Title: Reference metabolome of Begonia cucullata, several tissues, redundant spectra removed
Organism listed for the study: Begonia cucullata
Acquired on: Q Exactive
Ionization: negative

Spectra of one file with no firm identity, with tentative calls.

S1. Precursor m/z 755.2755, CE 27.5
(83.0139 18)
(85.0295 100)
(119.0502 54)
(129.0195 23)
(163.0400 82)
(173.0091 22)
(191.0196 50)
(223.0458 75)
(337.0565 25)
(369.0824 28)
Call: Ion formula probably C35H47O18-. Estimated probability 0.77.
Peaks: 369.0824 C16H17O10-; 337.0565 C15H13O9-; 223.0458 C7H11O8-; 191.0196 C6H7O7-; 173.0091 C6H5O6-; 163.0400 C9H7O3-; 129.0195 C5H5O4-; 119.0502 C8H7O-; 85.0295 C4H5O2-; 83.0139 C4H3O2-

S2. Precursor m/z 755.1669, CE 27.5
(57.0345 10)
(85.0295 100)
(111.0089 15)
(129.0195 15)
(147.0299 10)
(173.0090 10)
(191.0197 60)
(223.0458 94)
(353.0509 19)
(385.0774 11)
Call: Tentative formulas, best first: C32H35O21- (92% of fragment height). Top candidate: [M-H]- of C32H36O21. If C32H35O21-: fragments: 385.0774 C16H17O11-, 223.0458 C7H11O8-, 191.0197 C6H7O7-, 173.0090 C6H5O6-, 147.0299 C5H7O5-, 129.0195 C5H5O4-, 111.0089 C5H3O3-, 85.0295 C4H5O2-, 57.0345 C3H5O-.

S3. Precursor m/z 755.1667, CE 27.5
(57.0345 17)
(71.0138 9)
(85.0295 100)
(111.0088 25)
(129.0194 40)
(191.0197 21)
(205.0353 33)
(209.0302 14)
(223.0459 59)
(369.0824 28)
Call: Tentative formulas, best first: C32H35O21- (100% of fragment height). Top candidate: [M-H]- of C32H36O21. If C32H35O21-: assigned ions: 369.0824 C16H17O10-, 223.0459 C7H11O8-, 209.0302 C6H9O8-, 205.0353 C7H9O7-, 191.0197 C6H7O7-, 129.0194 C5H5O4-, 111.0088 C5H3O3-, 85.0295 C4H5O2-, 71.0138 C3H3O2-, 57.0345 C3H5O-.

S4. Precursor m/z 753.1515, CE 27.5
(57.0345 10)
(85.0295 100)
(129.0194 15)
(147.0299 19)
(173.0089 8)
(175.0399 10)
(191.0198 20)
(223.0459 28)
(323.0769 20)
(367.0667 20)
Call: Ion C32H33O21-, likely [M-H]- of C32H34O21; structure open. Estimated probability 0.82.
Peaks: 223.0459 C7H11O8-; 191.0198 C6H7O7-; 175.0399 C10H7O3-; 173.0089 C6H5O6-; 147.0299 C5H7O5-; 129.0194 C5H5O4-; 85.0295 C4H5O2-; 57.0345 C3H5O-

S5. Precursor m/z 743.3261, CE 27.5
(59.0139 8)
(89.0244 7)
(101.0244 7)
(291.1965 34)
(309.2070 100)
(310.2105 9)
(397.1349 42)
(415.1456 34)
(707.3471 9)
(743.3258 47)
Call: Ion formula probably C33H56ClO16-. Estimated probability 0.51.
Peaks: 743.3258 precursor; 415.1456 C15H27O13-; 397.1349 C15H25O12-; 309.2070 C18H29O4-; 291.1965 C18H27O3-; 101.0244 C4H5O3-; 89.0244 C3H5O3-; 59.0139 C2H3O2-

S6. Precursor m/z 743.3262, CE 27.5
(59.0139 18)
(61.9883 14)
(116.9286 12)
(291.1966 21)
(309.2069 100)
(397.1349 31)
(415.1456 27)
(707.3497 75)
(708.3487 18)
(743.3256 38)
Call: Ion formula probably C33H56ClO16-. Estimated probability 0.51.
Peaks: 743.3256 precursor; 707.3497 C33H55O16- loss of HCl; 415.1456 C15H27O13-; 397.1349 C15H25O12-; 309.2069 C18H29O4-; 291.1966 C18H27O3-; 59.0139 C2H3O2-

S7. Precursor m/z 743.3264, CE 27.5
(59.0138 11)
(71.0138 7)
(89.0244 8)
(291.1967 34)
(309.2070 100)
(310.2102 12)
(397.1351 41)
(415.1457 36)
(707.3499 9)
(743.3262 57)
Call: Ion formula probably C33H56ClO16-. Estimated probability 0.51.
Peaks: 743.3262 precursor; 707.3499 C33H55O16- loss of HCl; 415.1457 C15H27O13-; 397.1351 C15H25O12-; 309.2070 C18H29O4-; 291.1967 C18H27O3-; 89.0244 C3H5O3-; 71.0138 C3H3O2-; 59.0138 C2H3O2-

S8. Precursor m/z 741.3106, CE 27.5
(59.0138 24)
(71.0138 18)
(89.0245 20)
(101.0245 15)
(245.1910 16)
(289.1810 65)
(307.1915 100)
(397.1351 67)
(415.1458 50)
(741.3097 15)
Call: Low-mass fragments fit 101.0245 C4H5O3-, 89.0245 C3H5O3-, 71.0138 C3H3O2-, 59.0138 C2H3O2-.

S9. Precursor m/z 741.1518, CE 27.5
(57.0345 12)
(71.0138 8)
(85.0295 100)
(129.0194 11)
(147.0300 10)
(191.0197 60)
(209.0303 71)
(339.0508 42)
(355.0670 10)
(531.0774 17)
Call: Ion formula probably C31H33O21-. Estimated probability 0.78.
Peaks: 355.0670 C15H15O10-; 339.0508 C18H11O7-; 209.0303 C6H9O8-; 191.0197 C6H7O7-; 147.0300 C5H7O5-; 129.0194 C5H5O4-; 85.0295 C4H5O2-; 71.0138 C3H3O2-; 57.0345 C3H5O-

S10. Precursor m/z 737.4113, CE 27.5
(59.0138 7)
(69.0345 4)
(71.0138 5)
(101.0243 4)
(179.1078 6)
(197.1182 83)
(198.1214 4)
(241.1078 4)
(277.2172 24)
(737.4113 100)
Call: Ion C39H61O13-, likely [M-H]- of C39H62O13; structure open. Estimated probability 0.77.
Peaks: 737.4113 precursor; 277.2172 C18H29O2-; 241.1078 C12H17O5-; 197.1182 C11H17O3-; 179.1078 C11H15O2-; 101.0243 C4H5O3-; 71.0138 C3H3O2-; 69.0345 C4H5O-; 59.0138 C2H3O2-

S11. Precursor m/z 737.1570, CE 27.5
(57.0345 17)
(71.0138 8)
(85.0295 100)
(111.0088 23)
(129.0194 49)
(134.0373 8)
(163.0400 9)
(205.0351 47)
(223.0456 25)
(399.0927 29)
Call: Ion C32H33O20-, likely [M-H]- of C32H34O20; structure open. Estimated probability 0.88.
Peaks: 223.0456 C7H11O8-; 205.0351 C7H9O7-; 163.0400 C9H7O3-; 129.0194 C5H5O4-; 111.0088 C5H3O3-; 85.0295 C4H5O2-; 71.0138 C3H3O2-; 57.0345 C3H5O-

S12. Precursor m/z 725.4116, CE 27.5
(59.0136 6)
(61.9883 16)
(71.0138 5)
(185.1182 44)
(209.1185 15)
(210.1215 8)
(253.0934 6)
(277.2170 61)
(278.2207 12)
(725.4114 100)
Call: Low-mass fragments fit 71.0138 C3H3O2-, 59.0136 C2H3O2-.

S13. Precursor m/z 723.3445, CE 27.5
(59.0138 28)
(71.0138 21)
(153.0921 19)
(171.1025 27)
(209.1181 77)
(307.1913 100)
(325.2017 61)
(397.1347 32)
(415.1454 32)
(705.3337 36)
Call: Ion formula probably C33H55O17-. Estimated probability 0.81.
Peaks: 705.3337 C33H53O16- loss of H2O; 415.1454 C15H27O13-; 307.1913 C18H27O4-; 209.1181 C12H17O3-; 171.1025 C9H15O3-; 153.0921 C9H13O2-; 71.0138 C3H3O2-; 59.0138 C2H3O2-

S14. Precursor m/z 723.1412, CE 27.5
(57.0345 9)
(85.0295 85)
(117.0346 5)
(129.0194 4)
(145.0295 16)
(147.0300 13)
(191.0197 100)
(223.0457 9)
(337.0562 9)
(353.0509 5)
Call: Ion C31H31O20-, likely [M-H]- of C31H32O20; structure open. Estimated probability 0.71.
Peaks: 337.0562 C15H13O9-; 223.0457 C7H11O8-; 191.0197 C6H7O7-; 147.0300 C5H7O5-; 145.0295 C9H5O2-; 117.0346 C8H5O-; 85.0295 C4H5O2-; 57.0345 C3H5O-

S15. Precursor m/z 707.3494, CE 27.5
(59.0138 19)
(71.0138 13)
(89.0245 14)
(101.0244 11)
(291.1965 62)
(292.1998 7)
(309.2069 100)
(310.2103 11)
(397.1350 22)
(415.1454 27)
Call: Ion formula probably C33H55O16-. Estimated probability 0.68.
Peaks: 415.1454 C15H27O13-; 397.1350 C15H25O12-; 309.2069 C18H29O4-; 291.1965 C18H27O3-; 101.0244 C4H5O3-; 89.0245 C3H5O3-; 71.0138 C3H3O2-; 59.0138 C2H3O2-

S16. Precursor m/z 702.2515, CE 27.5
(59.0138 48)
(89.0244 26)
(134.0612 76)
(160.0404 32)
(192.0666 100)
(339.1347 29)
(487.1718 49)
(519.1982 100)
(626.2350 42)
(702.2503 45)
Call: Ion C33H40N3O14-, likely [M-H]- of C33H41N3O14; structure open. Estimated probability 0.79.
Peaks: 702.2503 precursor; 519.1982 C25H31N2O10-; 487.1718 C24H27N2O9-; 192.0666 C10H10NO3-; 160.0404 C9H6NO2-; 134.0612 C8H8NO-; 89.0244 C3H5O3-; 59.0138 C2H3O2-

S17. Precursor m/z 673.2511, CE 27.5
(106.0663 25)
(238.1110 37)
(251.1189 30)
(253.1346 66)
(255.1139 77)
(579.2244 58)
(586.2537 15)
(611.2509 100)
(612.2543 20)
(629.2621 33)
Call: Losses from the precursor: CO2 to 629.2621. Low-mass fragments fit 106.0663 C7H8N-.

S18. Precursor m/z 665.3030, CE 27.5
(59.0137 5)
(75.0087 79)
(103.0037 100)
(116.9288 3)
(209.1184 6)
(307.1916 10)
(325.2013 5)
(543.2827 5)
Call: Ion formula probably C30H49O16-. Estimated probability 0.81.
Peaks: 543.2827 C27H43O11-; 307.1916 C18H27O4-; 209.1184 C12H17O3-; 103.0037 C3H3O4-; 75.0087 C2H3O3-; 59.0137 C2H3O2-

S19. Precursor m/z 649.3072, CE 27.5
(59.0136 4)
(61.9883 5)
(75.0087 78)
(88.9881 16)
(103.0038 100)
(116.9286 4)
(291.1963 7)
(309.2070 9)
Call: Tentative formulas, best first: C30H49O15- (79% of fragment height). If C30H49O15-: fragments: 309.2070 C18H29O4-, 291.1963 C18H27O3-, 103.0038 C3H3O4-, 88.9881 C2HO4-, 75.0087 C2H3O3-.

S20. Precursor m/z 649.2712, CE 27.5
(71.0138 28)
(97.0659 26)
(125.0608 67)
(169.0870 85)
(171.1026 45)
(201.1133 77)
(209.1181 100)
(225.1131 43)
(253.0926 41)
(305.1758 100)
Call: Ion formula probably C29H45O16-. Estimated probability 0.76.
Peaks: 305.1758 C18H25O4-; 253.0926 C9H17O8-; 225.1131 C12H17O4-; 209.1181 C12H17O3-; 201.1133 C10H17O4-; 171.1026 C9H15O3-; 169.0870 C9H13O3-; 125.0608 C7H9O2-; 97.0659 C6H9O-; 71.0138 C3H3O2-

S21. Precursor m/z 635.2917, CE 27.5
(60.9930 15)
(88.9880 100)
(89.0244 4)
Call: Tentative formulas, best first: C29H47O15- (89% of fragment height). If C29H47O15-: fragment formulas: 89.0244 C3H5O3-, 88.9880 C2HO4-, 60.9930 CHO3-.

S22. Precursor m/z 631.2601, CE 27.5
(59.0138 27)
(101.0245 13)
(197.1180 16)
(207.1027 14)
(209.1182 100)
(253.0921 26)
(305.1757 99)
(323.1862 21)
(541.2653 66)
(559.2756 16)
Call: Ion formula probably C29H43O15-. Estimated probability 0.78.
Peaks: 559.2756 C27H43O12- loss of C2O3; 541.2653 C27H41O11- loss of C2H2O4; 323.1862 C18H27O5-; 305.1757 C18H25O4-; 209.1182 C12H17O3-; 207.1027 C12H15O3-; 197.1180 C11H17O3-; 101.0245 C4H5O3-; 59.0138 C2H3O2-

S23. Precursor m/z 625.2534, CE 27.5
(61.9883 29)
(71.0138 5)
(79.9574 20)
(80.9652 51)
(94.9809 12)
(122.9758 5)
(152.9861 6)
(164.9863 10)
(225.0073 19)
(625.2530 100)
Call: Ion formula probably C27H45O14S-. Estimated probability 0.88.
Peaks: 625.2530 precursor; 225.0073 C6H9O7S-; 164.9863 C4H5O5S-; 152.9861 C3H5O5S-; 122.9758 C2H3O4S-; 94.9809 CH3O3S-; 80.9652 HO3S-; 71.0138 C3H3O2-

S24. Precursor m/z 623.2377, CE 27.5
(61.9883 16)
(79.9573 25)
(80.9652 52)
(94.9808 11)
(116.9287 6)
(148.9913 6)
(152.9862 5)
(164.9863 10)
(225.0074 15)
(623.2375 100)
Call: No confident match or formula.

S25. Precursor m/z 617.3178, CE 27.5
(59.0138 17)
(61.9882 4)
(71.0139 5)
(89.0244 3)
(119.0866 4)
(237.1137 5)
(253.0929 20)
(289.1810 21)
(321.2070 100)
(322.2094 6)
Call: Ion formula probably C30H49O13-. Estimated probability 0.79.
Peaks: 321.2070 C19H29O4-; 289.1810 C18H25O3-; 253.0929 C9H17O8-; 237.1137 C13H17O4-; 71.0139 C3H3O2-; 59.0138 C2H3O2-

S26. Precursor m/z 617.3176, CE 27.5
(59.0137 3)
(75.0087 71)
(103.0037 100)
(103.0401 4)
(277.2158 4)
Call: Low-mass fragments fit 103.0037 C3H3O4-, 75.0087 C2H3O3-.

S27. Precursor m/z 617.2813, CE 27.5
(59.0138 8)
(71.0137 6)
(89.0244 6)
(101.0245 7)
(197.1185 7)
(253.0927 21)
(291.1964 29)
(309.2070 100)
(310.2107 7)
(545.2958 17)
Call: Ion formula probably C29H45O14-. Estimated probability 0.80.
Peaks: 309.2070 C18H29O4-; 291.1964 C18H27O3-; 253.0927 C9H17O8-; 197.1185 C11H17O3-; 101.0245 C4H5O3-; 89.0244 C3H5O3-; 71.0137 C3H3O2-; 59.0138 C2H3O2-

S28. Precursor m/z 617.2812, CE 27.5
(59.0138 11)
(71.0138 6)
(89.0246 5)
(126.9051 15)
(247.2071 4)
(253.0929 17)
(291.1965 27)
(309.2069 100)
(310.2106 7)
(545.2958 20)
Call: Ion formula probably C29H45O14-. Estimated probability 0.80.
Peaks: 309.2069 C18H29O4-; 291.1965 C18H27O3-; 253.0929 C9H17O8-; 247.2071 C17H27O-; 89.0246 C3H5O3-; 71.0138 C3H3O2-; 59.0138 C2H3O2-

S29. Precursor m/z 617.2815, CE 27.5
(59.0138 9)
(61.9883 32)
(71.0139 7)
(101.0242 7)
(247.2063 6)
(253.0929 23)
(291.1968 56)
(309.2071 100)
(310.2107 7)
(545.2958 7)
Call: Ion formula probably C29H45O14-. Estimated probability 0.80.
Peaks: 309.2071 C18H29O4-; 291.1968 C18H27O3-; 253.0929 C9H17O8-; 101.0242 C4H5O3-; 71.0139 C3H3O2-; 59.0138 C2H3O2-

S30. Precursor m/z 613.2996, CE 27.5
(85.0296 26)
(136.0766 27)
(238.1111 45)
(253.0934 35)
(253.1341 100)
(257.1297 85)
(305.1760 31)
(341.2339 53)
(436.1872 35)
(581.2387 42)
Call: Low-mass fragments fit 85.0296 C4H5O2-.
